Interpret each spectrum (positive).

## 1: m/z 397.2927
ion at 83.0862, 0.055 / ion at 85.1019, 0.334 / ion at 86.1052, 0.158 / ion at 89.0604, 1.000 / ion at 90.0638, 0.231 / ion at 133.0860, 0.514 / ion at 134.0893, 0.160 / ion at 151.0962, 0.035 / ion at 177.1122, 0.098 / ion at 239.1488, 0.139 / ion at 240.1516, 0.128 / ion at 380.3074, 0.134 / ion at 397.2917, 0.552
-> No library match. No confident formula. Low-mass fragments fit 133.0860 C6H13O3+, 89.0604 C4H9O2+, 85.1019 C6H13+, 83.0862 C6H11+. It comes off at 2.5 min.

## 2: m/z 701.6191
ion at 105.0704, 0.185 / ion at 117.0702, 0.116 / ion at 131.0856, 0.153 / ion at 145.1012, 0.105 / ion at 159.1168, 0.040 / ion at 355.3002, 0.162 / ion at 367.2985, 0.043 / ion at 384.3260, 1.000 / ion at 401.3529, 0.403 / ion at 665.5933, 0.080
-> Tentative composition C44H81N2O4+. Likely class: Fatty Acyls. Estimated probability 0.67. It comes off at 2.4 min.
Peak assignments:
  105.0704: C8H9+
  117.0702: C9H9+
  131.0856: C10H11+
  145.1012: C11H13+
  355.3002: C25H39O+
Possible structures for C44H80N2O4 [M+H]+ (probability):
  CCCCCCC(O)CCCCCCCCCCC(=O)NCc1cccc(CNC(=O)CCCCCCCCCCC(O)CCCCCC)c1 (0.33)
  other (0.67)

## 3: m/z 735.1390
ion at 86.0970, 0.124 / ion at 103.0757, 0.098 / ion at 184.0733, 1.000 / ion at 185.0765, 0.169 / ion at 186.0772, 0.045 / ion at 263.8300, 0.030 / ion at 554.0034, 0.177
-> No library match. No confident formula. Low-mass fragments fit 103.0757 C5H11O2+, 86.0970 C5H12N+. It comes off at 2.5 min.

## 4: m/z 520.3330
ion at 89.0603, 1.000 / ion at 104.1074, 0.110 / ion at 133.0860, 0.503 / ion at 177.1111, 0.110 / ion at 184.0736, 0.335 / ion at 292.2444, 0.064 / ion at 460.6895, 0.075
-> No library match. No confident formula. Low-mass fragments fit 104.1074 C5H14NO+, 89.0603 C4H9O2+. It comes off at 2.5 min.

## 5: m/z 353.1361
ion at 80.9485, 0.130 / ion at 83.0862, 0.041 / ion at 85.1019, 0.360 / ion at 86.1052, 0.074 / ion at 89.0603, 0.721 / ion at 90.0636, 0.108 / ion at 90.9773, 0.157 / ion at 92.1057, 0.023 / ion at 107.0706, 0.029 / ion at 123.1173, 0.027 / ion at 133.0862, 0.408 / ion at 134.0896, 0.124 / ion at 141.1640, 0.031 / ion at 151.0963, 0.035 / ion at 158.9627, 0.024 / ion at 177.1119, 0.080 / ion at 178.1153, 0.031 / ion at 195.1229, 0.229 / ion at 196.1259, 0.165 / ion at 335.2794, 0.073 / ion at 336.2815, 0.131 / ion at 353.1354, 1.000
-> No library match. Tentative formulas, best first: C19H22NaO5+ 0.12. Low-mass fragments fit 133.0862 C6H13O3+, 89.0603 C4H9O2+, 85.1019 C6H13+, 83.0862 C6H11+. It comes off at 2.5 min.

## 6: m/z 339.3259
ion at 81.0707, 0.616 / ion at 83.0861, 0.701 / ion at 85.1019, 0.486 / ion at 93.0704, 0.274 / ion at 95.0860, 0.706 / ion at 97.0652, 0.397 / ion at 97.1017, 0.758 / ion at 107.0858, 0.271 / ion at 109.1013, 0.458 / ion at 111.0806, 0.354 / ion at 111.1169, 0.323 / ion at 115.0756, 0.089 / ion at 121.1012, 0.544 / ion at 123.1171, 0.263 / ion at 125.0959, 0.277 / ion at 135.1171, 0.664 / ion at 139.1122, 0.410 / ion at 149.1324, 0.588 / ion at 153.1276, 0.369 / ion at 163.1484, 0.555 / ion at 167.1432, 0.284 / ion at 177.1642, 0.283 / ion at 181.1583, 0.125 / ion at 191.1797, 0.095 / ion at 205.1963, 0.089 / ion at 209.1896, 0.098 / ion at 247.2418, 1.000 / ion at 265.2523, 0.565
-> The ion is C22H43O2+. Estimated probability 1.00. It comes off at 2.3 min.
Peak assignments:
  81.0707: C6H9+
  83.0861: C6H11+
  85.1019: C6H13+
  93.0704: C7H9+
  95.0860: C7H11+
  97.0652: C6H9O+
  97.1017: C7H13+
  107.0858: C8H11+
  109.1013: C8H13+
  111.0806: C7H11O+
  111.1169: C8H15+
  115.0756: C6H11O2+
  121.1012: C9H13+
  123.1171: C9H15+
  125.0959: C8H13O+
  135.1171: C10H15+
  139.1122: C9H15O+
  149.1324: C11H17+
  153.1276: C10H17O+
  163.1484: C12H19+
  167.1432: C11H19O+
  177.1642: C13H21+

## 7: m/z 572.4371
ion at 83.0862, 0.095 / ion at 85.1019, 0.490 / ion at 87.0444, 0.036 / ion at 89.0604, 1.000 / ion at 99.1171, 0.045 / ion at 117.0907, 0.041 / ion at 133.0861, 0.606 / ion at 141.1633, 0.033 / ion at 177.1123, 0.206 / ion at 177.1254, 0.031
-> [M+NH4]+ of C28H58O10; a weak lead is CCCCCCCCCCOCCOCCOCCOCCOCCOCCOCCOCCOCCO or something close to it. Likely class: Organooxygen compounds. Estimated probability 0.52. It comes off at 2.5 min.
Peak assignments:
  83.0862: C6H11+
  85.1019: C6H13+
  89.0604: C4H9O2+
  99.1171: C7H15+
  117.0907: C6H13O2+
  133.0861: C6H13O3+
  177.1123: C8H17O4+
Possible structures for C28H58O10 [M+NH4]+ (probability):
  CCCCCCCCCCOCCOCCOCCOCCOCCOCCOCCOCCOCCO (0.32)
  CC(C)CCCCCCCOCCOCCOCCOCCOCCOCCOCCOCCOCCO (0.04)
  other (0.64)

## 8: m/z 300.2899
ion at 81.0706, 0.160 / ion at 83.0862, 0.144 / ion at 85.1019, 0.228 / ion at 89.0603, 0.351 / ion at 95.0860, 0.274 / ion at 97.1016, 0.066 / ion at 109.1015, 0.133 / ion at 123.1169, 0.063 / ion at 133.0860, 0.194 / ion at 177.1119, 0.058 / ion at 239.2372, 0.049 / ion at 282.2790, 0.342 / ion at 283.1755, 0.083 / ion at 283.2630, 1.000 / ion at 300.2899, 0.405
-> The ion is C18H38NO2+. It comes off at 2.4 min.

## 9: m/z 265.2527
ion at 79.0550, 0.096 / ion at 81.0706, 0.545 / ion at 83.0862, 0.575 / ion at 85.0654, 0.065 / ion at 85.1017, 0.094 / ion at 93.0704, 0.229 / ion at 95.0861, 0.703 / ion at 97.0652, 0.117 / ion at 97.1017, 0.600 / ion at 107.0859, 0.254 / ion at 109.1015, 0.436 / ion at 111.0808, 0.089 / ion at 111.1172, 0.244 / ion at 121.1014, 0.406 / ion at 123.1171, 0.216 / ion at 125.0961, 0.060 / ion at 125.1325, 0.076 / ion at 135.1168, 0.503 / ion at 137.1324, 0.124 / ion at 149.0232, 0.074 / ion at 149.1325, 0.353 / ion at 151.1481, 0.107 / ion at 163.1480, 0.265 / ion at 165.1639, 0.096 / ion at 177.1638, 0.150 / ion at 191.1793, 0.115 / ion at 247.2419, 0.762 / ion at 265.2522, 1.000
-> The ion is C18H33O+. Likely class: Fatty Acyls. Estimated probability 1.00. It comes off at 2.5 min.
Peak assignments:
  79.0550: C6H7+
  81.0706: C6H9+
  83.0862: C6H11+
  85.0654: C5H9O+
  85.1017: C6H13+
  93.0704: C7H9+
  95.0861: C7H11+
  97.0652: C6H9O+
  97.1017: C7H13+
  107.0859: C8H11+
  109.1015: C8H13+
  111.0808: C7H11O+
  111.1172: C8H15+
  121.1014: C9H13+
  123.1171: C9H15+
  125.0961: C8H13O+
  125.1325: C9H17+
  135.1168: C10H15+
  137.1324: C10H17+
  149.1325: C11H17+
  151.1481: C11H19+
  163.1480: C12H19+
  165.1639: C12H21+
  177.1638: C13H21+ loss of C5H12O
  191.1793: C14H23+ loss of C4H10O
  265.2522: C18H33O+ (precursor)

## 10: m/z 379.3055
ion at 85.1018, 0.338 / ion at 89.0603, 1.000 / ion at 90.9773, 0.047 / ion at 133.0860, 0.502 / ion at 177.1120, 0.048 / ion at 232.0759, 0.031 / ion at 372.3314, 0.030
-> [M+H]+ of C20H42O6; a weak lead is 2-[2-[2-[2-(2-decoxyethoxy)ethoxy]ethoxy]ethoxy]ethanol, CCCCCCCCCCOCCOCCOCCOCCOCCO or something close to it. Estimated probability 0.51. It comes off at 2.5 min.
Peak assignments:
  85.1018: C6H13+
  89.0603: C4H9O2+
  133.0860: C6H13O3+
  177.1120: C8H17O4+
Possible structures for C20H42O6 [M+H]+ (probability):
  2-[2-[2-[2-(2-decoxyethoxy)ethoxy]ethoxy]ethoxy]ethanol, CCCCCCCCCCOCCOCCOCCOCCOCCO (0.37)
  CCCCCCC(C)CCOCCOCCOCCOCCOCCO (0.06)
  other (0.57)

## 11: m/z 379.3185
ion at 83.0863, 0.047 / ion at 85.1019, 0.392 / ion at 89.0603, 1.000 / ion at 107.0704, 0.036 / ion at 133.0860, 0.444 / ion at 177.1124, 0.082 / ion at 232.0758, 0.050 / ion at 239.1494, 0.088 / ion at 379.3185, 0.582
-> Tentative composition C22H44NaO3+. Estimated probability 0.59. It comes off at 2.6 min.
Peak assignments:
  83.0863: C6H11+
  85.1019: C6H13+
  379.3185: C22H44NaO3+ (precursor)

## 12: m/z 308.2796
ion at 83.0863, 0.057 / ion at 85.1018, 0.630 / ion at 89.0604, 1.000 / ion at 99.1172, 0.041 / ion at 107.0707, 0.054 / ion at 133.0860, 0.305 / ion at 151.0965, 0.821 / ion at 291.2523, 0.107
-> [M+NH4]+ of C16H34O4; a weak lead is 2-[2-(2-decoxyethoxy)ethoxy]ethanol, CCCCCCCCCCOCCOCCOCCO or something close to it. Estimated probability 0.52. It comes off at 2.6 min.
Peak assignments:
  83.0863: C6H11+
  85.1018: C6H13+
  99.1172: C7H15+
  107.0707: C4H11O3+
  151.0965: C6H15O4+
Possible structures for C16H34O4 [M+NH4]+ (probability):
  2-[2-(2-decoxyethoxy)ethoxy]ethanol, CCCCCCCCCCOCCOCCOCCO (0.44)
  2-[2-[2-(8-methylnonoxy)ethoxy]ethoxy]ethanol, CC(C)CCCCCCCOCCOCCOCCO (0.11)
  other (0.45)

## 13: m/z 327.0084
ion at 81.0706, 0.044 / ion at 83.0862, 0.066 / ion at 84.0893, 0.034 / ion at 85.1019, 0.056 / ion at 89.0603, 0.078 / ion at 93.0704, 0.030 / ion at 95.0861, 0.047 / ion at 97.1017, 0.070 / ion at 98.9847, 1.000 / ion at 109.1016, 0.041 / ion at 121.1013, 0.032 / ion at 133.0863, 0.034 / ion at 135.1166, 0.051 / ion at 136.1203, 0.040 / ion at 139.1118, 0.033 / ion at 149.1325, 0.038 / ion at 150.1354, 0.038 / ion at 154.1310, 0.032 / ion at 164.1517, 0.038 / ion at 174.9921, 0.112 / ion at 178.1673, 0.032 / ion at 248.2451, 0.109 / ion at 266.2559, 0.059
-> Ion C9H19Cl3O4P+, likely [M+H]+ of C9H18Cl3O4P; structure open. It comes off at 2.3 min.

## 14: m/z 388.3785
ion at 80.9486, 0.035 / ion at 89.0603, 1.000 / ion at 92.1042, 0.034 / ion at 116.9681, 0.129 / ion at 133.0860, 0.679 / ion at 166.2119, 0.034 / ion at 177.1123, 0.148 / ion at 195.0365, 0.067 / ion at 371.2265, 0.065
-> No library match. No confident formula. Low-mass fragments fit 133.0860 C6H13O3+, 89.0603 C4H9O2+. It comes off at 2.4 min.

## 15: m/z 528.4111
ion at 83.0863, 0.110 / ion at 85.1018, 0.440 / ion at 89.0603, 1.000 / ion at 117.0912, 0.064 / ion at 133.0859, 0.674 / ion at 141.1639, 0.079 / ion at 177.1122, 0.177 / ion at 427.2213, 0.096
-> [M+NH4]+ of C26H54O9; a weak lead is CCCCCCCCCCOCCOCCOCCOCCOCCOCCOCCOCCO or something close to it. Likely class: Organooxygen compounds. Estimated probability 0.52. It comes off at 2.5 min.
Peak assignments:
  83.0863: C6H11+
  85.1018: C6H13+
  89.0603: C4H9O2+
  117.0912: C6H13O2+
  133.0859: C6H13O3+
  141.1639: C10H21+
  177.1122: C8H17O4+
Possible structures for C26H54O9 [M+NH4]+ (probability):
  CCCCCCCCCCOCCOCCOCCOCCOCCOCCOCCOCCO (0.47)
  CC(C)CCCCCCCOCCOCCOCCOCCOCCOCCOCCOCCO (0.08)
  CCCCCC(CCC)COCCOCCOCCOCCOCCOCCOCCOCCO (0.04)
  other (0.41)

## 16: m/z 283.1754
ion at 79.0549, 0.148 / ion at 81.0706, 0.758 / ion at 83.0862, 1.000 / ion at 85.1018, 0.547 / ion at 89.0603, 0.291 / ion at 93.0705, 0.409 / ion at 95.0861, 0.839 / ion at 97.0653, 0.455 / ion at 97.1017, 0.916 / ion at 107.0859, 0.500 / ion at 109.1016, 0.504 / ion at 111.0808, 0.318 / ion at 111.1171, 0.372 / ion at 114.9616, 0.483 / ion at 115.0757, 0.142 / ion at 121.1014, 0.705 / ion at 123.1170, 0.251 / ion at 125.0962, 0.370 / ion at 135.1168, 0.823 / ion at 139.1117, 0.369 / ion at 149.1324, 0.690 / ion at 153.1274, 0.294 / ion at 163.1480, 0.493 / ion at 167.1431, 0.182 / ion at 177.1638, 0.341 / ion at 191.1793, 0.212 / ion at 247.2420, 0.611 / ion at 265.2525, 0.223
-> Likely Hexaethylene glycol, OCCOCCOCCOCCOCCOCCO (C12H26O7, [M+H]+). Estimated probability 0.85. It comes off at 2.4 min.
Peak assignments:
  79.0549: C6H7+
  81.0706: C6H9+
  83.0862: C6H11+
  85.1018: C6H13+
  89.0603: C4H9O2+ from *CCOCCO
  93.0705: C7H9+
  95.0861: C7H11+
  97.0653: C6H9O+
  97.1017: C7H13+
  107.0859: C8H11+
  109.1016: C8H13+
  111.0808: C7H11O+
  111.1171: C8H15+
  115.0757: C6H11O2+
  121.1014: C9H13+
  123.1170: C9H15+
  125.0962: C8H13O+
  135.1168: C10H15+
  139.1117: C9H15O+
  149.1324: C11H17+
  153.1274: C10H17O+
  167.1431: C11H19O+
Possible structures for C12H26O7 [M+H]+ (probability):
  Hexaethylene glycol, OCCOCCOCCOCCOCCOCCO (0.85)
  other (0.15)

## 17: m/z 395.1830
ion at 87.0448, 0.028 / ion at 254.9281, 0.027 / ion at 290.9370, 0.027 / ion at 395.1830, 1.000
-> Tentative composition C22H28NaO5+. It comes off at 2.5 min.

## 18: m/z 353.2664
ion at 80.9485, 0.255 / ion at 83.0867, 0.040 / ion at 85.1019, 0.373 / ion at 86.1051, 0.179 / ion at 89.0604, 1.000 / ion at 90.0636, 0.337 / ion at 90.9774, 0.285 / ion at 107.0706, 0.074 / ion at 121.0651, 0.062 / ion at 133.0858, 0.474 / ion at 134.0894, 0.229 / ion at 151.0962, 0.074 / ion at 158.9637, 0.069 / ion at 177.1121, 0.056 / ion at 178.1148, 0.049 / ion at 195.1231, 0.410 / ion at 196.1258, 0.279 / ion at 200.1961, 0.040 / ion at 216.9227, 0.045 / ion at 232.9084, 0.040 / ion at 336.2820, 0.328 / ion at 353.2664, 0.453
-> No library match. No confident formula. Low-mass fragments fit 121.0651 C8H9O+, 107.0706 C4H11O3+, 89.0604 C4H9O2+, 85.1019 C6H13+. It comes off at 2.3 min.

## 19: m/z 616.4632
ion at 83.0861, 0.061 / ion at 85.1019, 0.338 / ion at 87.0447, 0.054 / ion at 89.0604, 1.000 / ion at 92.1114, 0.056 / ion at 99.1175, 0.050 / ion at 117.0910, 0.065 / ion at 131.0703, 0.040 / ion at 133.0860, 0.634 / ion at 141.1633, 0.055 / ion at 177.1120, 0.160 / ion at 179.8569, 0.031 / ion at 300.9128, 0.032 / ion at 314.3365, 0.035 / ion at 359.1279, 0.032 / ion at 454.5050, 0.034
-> [M+NH4]+ of C30H62O11; a weak lead is CCCCCCCCCCOCCOCCOCCOCCOCCOCCOCCOCCOCCOCCO or something close to it. Estimated probability 0.52. It comes off at 2.5 min.
Peak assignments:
  83.0861: C6H11+
  85.1019: C6H13+
  87.0447: C4H7O2+
  89.0604: C4H9O2+
  99.1175: C7H15+
  117.0910: C6H13O2+
  131.0703: C6H11O3+
  133.0860: C6H13O3+
  177.1120: C8H17O4+
Possible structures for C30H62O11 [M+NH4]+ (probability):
  CCCCCCCCCCOCCOCCOCCOCCOCCOCCOCCOCCOCCOCCO (0.36)
  other (0.64)

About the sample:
Organism or sample type: Homo sapiens
Mass spectrometer: Exactive (Thermo Scientific)
Treatment: palmitate
Strain: HepG2
Extract: chloroform/methanol
Material: hepatoma cells
Study: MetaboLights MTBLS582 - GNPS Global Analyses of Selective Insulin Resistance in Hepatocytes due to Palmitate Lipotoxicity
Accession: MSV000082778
